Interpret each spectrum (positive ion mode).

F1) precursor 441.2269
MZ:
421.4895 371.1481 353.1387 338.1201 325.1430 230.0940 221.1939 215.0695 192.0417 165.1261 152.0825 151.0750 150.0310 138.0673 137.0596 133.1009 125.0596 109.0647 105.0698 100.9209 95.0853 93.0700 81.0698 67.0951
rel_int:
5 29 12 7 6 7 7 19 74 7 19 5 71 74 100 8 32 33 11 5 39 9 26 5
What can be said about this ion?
[M+H]+ of C26H32O6, probably CCCCCc1cc2cc(O)cc(Oc3c(O)cc(OC)cc3CCCCC)c2c(=O)o1. Class: Isocoumarins and derivatives. Confidence 0.72. Eluted at 6.3 min.
Peaks:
371.1481 C21H23O6+ (C5H10 lost)
353.1387 C21H21O5+ (C5H12O lost)
325.1430 C20H21O4+
215.0695 C13H11O3+
192.0417 C10H8O4+•
152.0825 C9H12O2+•
151.0750 C9H11O2+
150.0310 C8H6O3+•
138.0673 C8H10O2+•
137.0596 C8H9O2+
133.1009 C10H13+
125.0596 C7H9O2+
109.0647 C7H9O+
105.0698 C8H9+
95.0853 C7H11+
93.0700 C7H9+
81.0698 C6H9+
Ranked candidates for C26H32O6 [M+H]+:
72% CCCCCc1cc2cc(O)cc(Oc3c(O)cc(OC)cc3CCCCC)c2c(=O)o1
28% none of these

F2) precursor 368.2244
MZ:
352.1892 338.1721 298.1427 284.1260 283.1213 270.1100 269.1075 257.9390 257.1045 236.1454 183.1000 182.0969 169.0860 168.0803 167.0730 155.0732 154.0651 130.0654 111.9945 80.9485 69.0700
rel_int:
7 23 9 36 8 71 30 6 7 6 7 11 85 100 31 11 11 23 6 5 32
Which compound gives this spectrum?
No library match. No formula scored well. By mass alone: 169.0860 C9H13O3+, 130.0654 C9H8N+, 69.0700 C5H9+. Commonly read as 130.0654 (indole methylene), though other structures fit. Eluted at 6.4 min.

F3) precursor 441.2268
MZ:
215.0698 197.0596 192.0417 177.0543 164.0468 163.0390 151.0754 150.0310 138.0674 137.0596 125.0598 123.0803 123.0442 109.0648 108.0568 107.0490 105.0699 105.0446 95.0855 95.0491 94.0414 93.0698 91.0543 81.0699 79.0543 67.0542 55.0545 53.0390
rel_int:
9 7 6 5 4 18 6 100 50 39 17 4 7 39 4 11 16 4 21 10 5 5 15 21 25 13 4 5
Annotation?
[M+H]+ of C26H32O6; best candidate, uncertain: CCCCCc1cc2cc(O)cc(Oc3c(O)cc(OC)cc3CCCCC)c2c(=O)o1. Class: Isocoumarins and derivatives. Confidence 0.63. Eluted at 6.2 min.
Peaks:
215.0698 C13H11O3+
197.0596 C13H9O2+
177.0543 C10H9O3+
163.0390 C9H7O3+
151.0754 C9H11O2+
150.0310 C8H6O3+•
138.0674 C8H10O2+•
137.0596 C8H9O2+
125.0598 C7H9O2+
123.0803 C8H11O+
123.0442 C7H7O2+
109.0648 C7H9O+
107.0490 C7H7O+
105.0699 C8H9+
95.0855 C7H11+
95.0491 C6H7O+
93.0698 C7H9+
91.0543 C7H7+
81.0699 C6H9+
79.0543 C6H7+
67.0542 C5H7+
55.0545 C4H7+
53.0390 C4H5+
Ranked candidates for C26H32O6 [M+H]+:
63% CCCCCc1cc2cc(O)cc(Oc3c(O)cc(OC)cc3CCCCC)c2c(=O)o1
37% none of these

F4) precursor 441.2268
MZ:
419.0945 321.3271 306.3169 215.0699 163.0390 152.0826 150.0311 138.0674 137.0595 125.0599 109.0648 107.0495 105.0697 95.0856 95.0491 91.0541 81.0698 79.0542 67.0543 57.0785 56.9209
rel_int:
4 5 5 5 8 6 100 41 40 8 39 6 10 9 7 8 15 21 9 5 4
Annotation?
[M+H]+ of C26H32O6; best candidate, uncertain: CCCCCc1cc2cc(O)cc(Oc3c(O)cc(OC)cc3CCCCC)c2c(=O)o1. Class: Isocoumarins and derivatives. Confidence 0.64. Eluted at 6.4 min.
Peaks:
215.0699 C13H11O3+
163.0390 C9H7O3+
150.0311 C8H6O3+•
138.0674 C8H10O2+•
137.0595 C8H9O2+
125.0599 C7H9O2+
109.0648 C7H9O+
107.0495 C7H7O+
105.0697 C8H9+
95.0856 C7H11+
95.0491 C6H7O+
91.0541 C7H7+
81.0698 C6H9+
79.0542 C6H7+
67.0543 C5H7+
Ranked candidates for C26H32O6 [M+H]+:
64% CCCCCc1cc2cc(O)cc(Oc3c(O)cc(OC)cc3CCCCC)c2c(=O)o1
36% none of these

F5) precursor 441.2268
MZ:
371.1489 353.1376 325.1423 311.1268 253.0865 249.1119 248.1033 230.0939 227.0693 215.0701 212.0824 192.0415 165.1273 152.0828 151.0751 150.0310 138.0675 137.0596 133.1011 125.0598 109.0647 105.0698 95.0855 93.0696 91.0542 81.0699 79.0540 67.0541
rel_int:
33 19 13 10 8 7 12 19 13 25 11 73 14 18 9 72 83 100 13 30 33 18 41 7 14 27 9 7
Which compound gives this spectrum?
[M+H]+ of C26H32O6, probably CCCCCc1cc2cc(O)cc(Oc3c(O)cc(OC)cc3CCCCC)c2c(=O)o1. Class: Isocoumarins and derivatives. Confidence 0.72. Eluted at 6.2 min.
Peaks:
371.1489 C21H23O6+ (C5H10 lost)
353.1376 C21H21O5+ (C5H12O lost)
325.1423 C20H21O4+
311.1268 C19H19O4+
253.0865 C16H13O3+
249.1119 C14H17O4+
248.1033 C14H16O4+•
230.0939 C14H14O3+•
227.0693 C14H11O3+
215.0701 C13H11O3+
212.0824 C14H12O2+•
192.0415 C10H8O4+•
165.1273 C11H17O+
152.0828 C9H12O2+•
151.0751 C9H11O2+
150.0310 C8H6O3+•
138.0675 C8H10O2+•
137.0596 C8H9O2+
133.1011 C10H13+
125.0598 C7H9O2+
109.0647 C7H9O+
105.0698 C8H9+
95.0855 C7H11+
93.0696 C7H9+
91.0542 C7H7+ benzyl/tropylium
81.0699 C6H9+
79.0540 C6H7+
67.0541 C5H7+
Ranked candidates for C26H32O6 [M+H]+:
72% CCCCCc1cc2cc(O)cc(Oc3c(O)cc(OC)cc3CCCCC)c2c(=O)o1
28% none of these

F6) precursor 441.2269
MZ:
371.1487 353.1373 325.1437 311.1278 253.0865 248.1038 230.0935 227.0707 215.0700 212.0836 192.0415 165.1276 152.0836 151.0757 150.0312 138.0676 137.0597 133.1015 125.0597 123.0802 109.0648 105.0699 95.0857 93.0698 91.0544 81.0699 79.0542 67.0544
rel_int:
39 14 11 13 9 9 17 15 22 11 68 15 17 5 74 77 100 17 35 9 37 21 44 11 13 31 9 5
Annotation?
[M+H]+ of C26H32O6, probably CCCCCc1cc2cc(O)cc(Oc3c(O)cc(OC)cc3CCCCC)c2c(=O)o1. Class: Isocoumarins and derivatives. Confidence 0.72. Eluted at 6.3 min.
Peaks:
371.1487 C21H23O6+ (C5H10 lost)
353.1373 C21H21O5+ (C5H12O lost)
325.1437 C20H21O4+
311.1278 C19H19O4+
253.0865 C16H13O3+
230.0935 C14H14O3+•
227.0707 C14H11O3+
215.0700 C13H11O3+
212.0836 C14H12O2+•
192.0415 C10H8O4+•
165.1276 C11H17O+
152.0836 C9H12O2+•
151.0757 C9H11O2+
150.0312 C8H6O3+•
138.0676 C8H10O2+•
137.0597 C8H9O2+
133.1015 C10H13+
125.0597 C7H9O2+
123.0802 C8H11O+
109.0648 C7H9O+
105.0699 C8H9+
95.0857 C7H11+
93.0698 C7H9+
91.0544 C7H7+ benzyl/tropylium
81.0699 C6H9+
79.0542 C6H7+
67.0544 C5H7+
Ranked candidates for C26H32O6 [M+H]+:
72% CCCCCc1cc2cc(O)cc(Oc3c(O)cc(OC)cc3CCCCC)c2c(=O)o1
28% none of these

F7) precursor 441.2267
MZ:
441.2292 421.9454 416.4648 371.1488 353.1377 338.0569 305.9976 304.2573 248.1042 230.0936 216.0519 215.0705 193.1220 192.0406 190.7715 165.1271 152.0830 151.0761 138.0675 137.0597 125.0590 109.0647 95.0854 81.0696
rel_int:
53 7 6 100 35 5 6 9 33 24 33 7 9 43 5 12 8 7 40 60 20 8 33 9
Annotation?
[M+H]+ of C26H32O6; best candidate, uncertain: CCCCCc1cc2cc(O)cc(Oc3c(O)cc(OC)cc3CCCCC)c2c(=O)o1. Class: Isocoumarins and derivatives. Confidence 0.59. Eluted at 6.4 min.
Peaks:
441.2292 C26H33O6+ (precursor)
371.1488 C21H23O6+ (C5H10 lost)
353.1377 C21H21O5+ (C5H12O lost)
248.1042 C14H16O4+•
230.0936 C14H14O3+•
215.0705 C13H11O3+
193.1220 C12H17O2+
192.0406 C10H8O4+•
165.1271 C11H17O+
151.0761 C9H11O2+
138.0675 C8H10O2+•
137.0597 C8H9O2+
125.0590 C7H9O2+
109.0647 C7H9O+
95.0854 C7H11+
81.0696 C6H9+
Ranked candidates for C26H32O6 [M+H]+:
59% CCCCCc1cc2cc(O)cc(Oc3c(O)cc(OC)cc3CCCCC)c2c(=O)o1
41% none of these

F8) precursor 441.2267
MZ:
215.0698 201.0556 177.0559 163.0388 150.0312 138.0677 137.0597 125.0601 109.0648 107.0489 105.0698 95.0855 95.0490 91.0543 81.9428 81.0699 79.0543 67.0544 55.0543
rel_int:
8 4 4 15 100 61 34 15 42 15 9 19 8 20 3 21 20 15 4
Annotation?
[M+H]+ of C26H32O6; best candidate, uncertain: CCCCCc1cc2cc(O)cc(Oc3c(O)cc(OC)cc3CCCCC)c2c(=O)o1. Confidence 0.64. Eluted at 6.3 min.
Peaks:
215.0698 C13H11O3+
163.0388 C9H7O3+
150.0312 C8H6O3+•
138.0677 C8H10O2+•
137.0597 C8H9O2+
125.0601 C7H9O2+
109.0648 C7H9O+
107.0489 C7H7O+
105.0698 C8H9+
95.0855 C7H11+
95.0490 C6H7O+
91.0543 C7H7+
81.0699 C6H9+
79.0543 C6H7+
67.0544 C5H7+
55.0543 C4H7+
Ranked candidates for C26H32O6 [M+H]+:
64% CCCCCc1cc2cc(O)cc(Oc3c(O)cc(OC)cc3CCCCC)c2c(=O)o1
36% none of these

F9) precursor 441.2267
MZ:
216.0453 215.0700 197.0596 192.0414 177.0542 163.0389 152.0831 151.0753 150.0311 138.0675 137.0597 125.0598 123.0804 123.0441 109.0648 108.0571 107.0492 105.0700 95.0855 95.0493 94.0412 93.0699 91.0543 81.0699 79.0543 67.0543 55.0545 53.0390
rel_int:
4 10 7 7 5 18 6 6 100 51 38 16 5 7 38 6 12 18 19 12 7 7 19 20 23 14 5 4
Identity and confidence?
[M+H]+ of C26H32O6; best candidate, uncertain: CCCCCc1cc2cc(O)cc(Oc3c(O)cc(OC)cc3CCCCC)c2c(=O)o1. Class: Isocoumarins and derivatives. Confidence 0.62. Eluted at 6.2 min.
Peaks:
215.0700 C13H11O3+
197.0596 C13H9O2+
177.0542 C10H9O3+
163.0389 C9H7O3+
151.0753 C9H11O2+
150.0311 C8H6O3+•
138.0675 C8H10O2+•
137.0597 C8H9O2+
125.0598 C7H9O2+
123.0804 C8H11O+
123.0441 C7H7O2+
109.0648 C7H9O+
107.0492 C7H7O+
105.0700 C8H9+
95.0855 C7H11+
95.0493 C6H7O+
93.0699 C7H9+
91.0543 C7H7+
81.0699 C6H9+
79.0543 C6H7+
67.0543 C5H7+
55.0545 C4H7+
53.0390 C4H5+
Ranked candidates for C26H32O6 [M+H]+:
62% CCCCCc1cc2cc(O)cc(Oc3c(O)cc(OC)cc3CCCCC)c2c(=O)o1
38% none of these

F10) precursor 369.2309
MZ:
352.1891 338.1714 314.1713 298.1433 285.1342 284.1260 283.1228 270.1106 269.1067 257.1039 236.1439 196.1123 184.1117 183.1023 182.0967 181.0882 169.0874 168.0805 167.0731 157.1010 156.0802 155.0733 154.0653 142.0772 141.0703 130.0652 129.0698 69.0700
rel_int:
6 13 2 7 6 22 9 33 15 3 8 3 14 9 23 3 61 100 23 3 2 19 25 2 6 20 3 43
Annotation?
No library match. No formula scored well. By mass alone: 154.0653 C11H8N+, 141.0703 C11H9+, 130.0652 C9H8N+, 69.0700 C5H9+. Commonly read as 130.0652 (indole methylene), though other structures fit. Eluted at 6.3 min.

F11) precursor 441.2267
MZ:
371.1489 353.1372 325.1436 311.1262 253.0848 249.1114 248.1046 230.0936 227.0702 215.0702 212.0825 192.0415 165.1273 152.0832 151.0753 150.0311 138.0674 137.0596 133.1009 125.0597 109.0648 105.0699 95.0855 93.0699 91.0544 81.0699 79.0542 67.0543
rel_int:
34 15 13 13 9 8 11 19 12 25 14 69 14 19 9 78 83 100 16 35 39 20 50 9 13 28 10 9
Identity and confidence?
[M+H]+ of C26H32O6, probably CCCCCc1cc2cc(O)cc(Oc3c(O)cc(OC)cc3CCCCC)c2c(=O)o1. Class: Isocoumarins and derivatives. Confidence 0.72. Eluted at 6.2 min.
Peaks:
371.1489 C21H23O6+ (C5H10 lost)
353.1372 C21H21O5+ (C5H12O lost)
325.1436 C20H21O4+
253.0848 C16H13O3+
249.1114 C14H17O4+
248.1046 C14H16O4+•
230.0936 C14H14O3+•
227.0702 C14H11O3+
215.0702 C13H11O3+
212.0825 C14H12O2+•
192.0415 C10H8O4+•
165.1273 C11H17O+
152.0832 C9H12O2+•
151.0753 C9H11O2+
150.0311 C8H6O3+•
138.0674 C8H10O2+•
137.0596 C8H9O2+
133.1009 C10H13+
125.0597 C7H9O2+
109.0648 C7H9O+
105.0699 C8H9+
95.0855 C7H11+
93.0699 C7H9+
91.0544 C7H7+ benzyl/tropylium
81.0699 C6H9+
79.0542 C6H7+
67.0543 C5H7+
Ranked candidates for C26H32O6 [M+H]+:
72% CCCCCc1cc2cc(O)cc(Oc3c(O)cc(OC)cc3CCCCC)c2c(=O)o1
28% none of these

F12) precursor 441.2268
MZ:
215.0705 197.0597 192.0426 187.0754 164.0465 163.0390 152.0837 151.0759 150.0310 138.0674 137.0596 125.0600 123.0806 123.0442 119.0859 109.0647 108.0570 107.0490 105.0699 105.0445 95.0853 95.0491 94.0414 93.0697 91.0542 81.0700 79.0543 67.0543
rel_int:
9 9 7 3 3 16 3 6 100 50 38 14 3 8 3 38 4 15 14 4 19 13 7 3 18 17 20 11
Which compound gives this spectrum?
[M+H]+ of C26H32O6; best candidate, uncertain: CCCCCc1cc2cc(O)cc(Oc3c(O)cc(OC)cc3CCCCC)c2c(=O)o1. Class: Isocoumarins and derivatives. Confidence 0.63. Eluted at 6.3 min.
Peaks:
215.0705 C13H11O3+
197.0597 C13H9O2+
163.0390 C9H7O3+
151.0759 C9H11O2+
150.0310 C8H6O3+•
138.0674 C8H10O2+•
137.0596 C8H9O2+
125.0600 C7H9O2+
123.0442 C7H7O2+
109.0647 C7H9O+
107.0490 C7H7O+
105.0699 C8H9+
95.0853 C7H11+
95.0491 C6H7O+
91.0542 C7H7+
81.0700 C6H9+
79.0543 C6H7+
67.0543 C5H7+
Ranked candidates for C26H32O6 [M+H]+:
63% CCCCCc1cc2cc(O)cc(Oc3c(O)cc(OC)cc3CCCCC)c2c(=O)o1
37% none of these

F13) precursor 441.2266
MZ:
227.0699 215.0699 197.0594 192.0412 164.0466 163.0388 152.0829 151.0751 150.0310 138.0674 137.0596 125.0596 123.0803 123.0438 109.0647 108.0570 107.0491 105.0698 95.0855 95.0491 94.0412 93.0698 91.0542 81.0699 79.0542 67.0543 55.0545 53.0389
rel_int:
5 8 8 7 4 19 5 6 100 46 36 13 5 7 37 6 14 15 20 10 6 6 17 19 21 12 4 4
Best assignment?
[M+H]+ of C26H32O6; best candidate, uncertain: CCCCCc1cc2cc(O)cc(Oc3c(O)cc(OC)cc3CCCCC)c2c(=O)o1. Class: Isocoumarins and derivatives. Confidence 0.62. Eluted at 6.2 min.
Peaks:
227.0699 C14H11O3+
215.0699 C13H11O3+
197.0594 C13H9O2+
163.0388 C9H7O3+
151.0751 C9H11O2+
150.0310 C8H6O3+•
138.0674 C8H10O2+•
137.0596 C8H9O2+
125.0596 C7H9O2+
123.0803 C8H11O+
123.0438 C7H7O2+
109.0647 C7H9O+
107.0491 C7H7O+
105.0698 C8H9+
95.0855 C7H11+
95.0491 C6H7O+
93.0698 C7H9+
91.0542 C7H7+
81.0699 C6H9+
79.0542 C6H7+
67.0543 C5H7+
55.0545 C4H7+
53.0389 C4H5+
Ranked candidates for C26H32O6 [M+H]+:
62% CCCCCc1cc2cc(O)cc(Oc3c(O)cc(OC)cc3CCCCC)c2c(=O)o1
38% none of these

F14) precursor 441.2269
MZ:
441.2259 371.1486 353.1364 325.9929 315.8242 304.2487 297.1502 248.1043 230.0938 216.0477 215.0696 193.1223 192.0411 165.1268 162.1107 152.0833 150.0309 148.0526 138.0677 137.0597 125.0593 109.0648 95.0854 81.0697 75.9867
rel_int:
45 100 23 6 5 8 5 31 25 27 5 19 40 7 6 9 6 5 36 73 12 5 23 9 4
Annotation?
[M+H]+ of C26H32O6; best candidate, uncertain: CCCCCc1cc2cc(O)cc(Oc3c(O)cc(OC)cc3CCCCC)c2c(=O)o1. Class: Isocoumarins and derivatives. Confidence 0.59. Eluted at 6.4 min.
Peaks:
441.2259 C26H33O6+ (precursor)
371.1486 C21H23O6+ (C5H10 lost)
248.1043 C14H16O4+•
230.0938 C14H14O3+•
215.0696 C13H11O3+
193.1223 C12H17O2+
192.0411 C10H8O4+•
165.1268 C11H17O+
138.0677 C8H10O2+•
137.0597 C8H9O2+
125.0593 C7H9O2+
109.0648 C7H9O+
95.0854 C7H11+
81.0697 C6H9+
Ranked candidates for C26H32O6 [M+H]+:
59% CCCCCc1cc2cc(O)cc(Oc3c(O)cc(OC)cc3CCCCC)c2c(=O)o1
41% none of these

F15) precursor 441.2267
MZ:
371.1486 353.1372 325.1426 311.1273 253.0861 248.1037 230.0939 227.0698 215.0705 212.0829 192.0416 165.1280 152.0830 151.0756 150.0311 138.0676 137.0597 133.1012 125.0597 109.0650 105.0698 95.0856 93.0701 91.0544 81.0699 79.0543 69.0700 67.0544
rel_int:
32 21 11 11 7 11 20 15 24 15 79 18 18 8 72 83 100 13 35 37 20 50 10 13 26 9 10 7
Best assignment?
[M+H]+ of C26H32O6, probably CCCCCc1cc2cc(O)cc(Oc3c(O)cc(OC)cc3CCCCC)c2c(=O)o1. Class: Isocoumarins and derivatives. Confidence 0.72. Eluted at 6.3 min.
Peaks:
371.1486 C21H23O6+ (C5H10 lost)
353.1372 C21H21O5+ (C5H12O lost)
325.1426 C20H21O4+
311.1273 C19H19O4+
253.0861 C16H13O3+
248.1037 C14H16O4+•
230.0939 C14H14O3+•
227.0698 C14H11O3+
215.0705 C13H11O3+
212.0829 C14H12O2+•
192.0416 C10H8O4+•
165.1280 C11H17O+
152.0830 C9H12O2+•
151.0756 C9H11O2+
150.0311 C8H6O3+•
138.0676 C8H10O2+•
137.0597 C8H9O2+
133.1012 C10H13+
125.0597 C7H9O2+
109.0650 C7H9O+
105.0698 C8H9+
95.0856 C7H11+
93.0701 C7H9+
91.0544 C7H7+ benzyl/tropylium
81.0699 C6H9+
79.0543 C6H7+
69.0700 C5H9+
67.0544 C5H7+
Ranked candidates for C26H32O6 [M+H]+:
72% CCCCCc1cc2cc(O)cc(Oc3c(O)cc(OC)cc3CCCCC)c2c(=O)o1
28% none of these

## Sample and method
Preparation in this study: LC-accurate mass MS/MS in positive ESI mode with a PFP column; mixtures of compound standards.
Run type: standard
Material: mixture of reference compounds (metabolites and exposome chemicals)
Method: positive ESI, PFP column
Project: 2022 CASMI Contest - Raw Data
Repository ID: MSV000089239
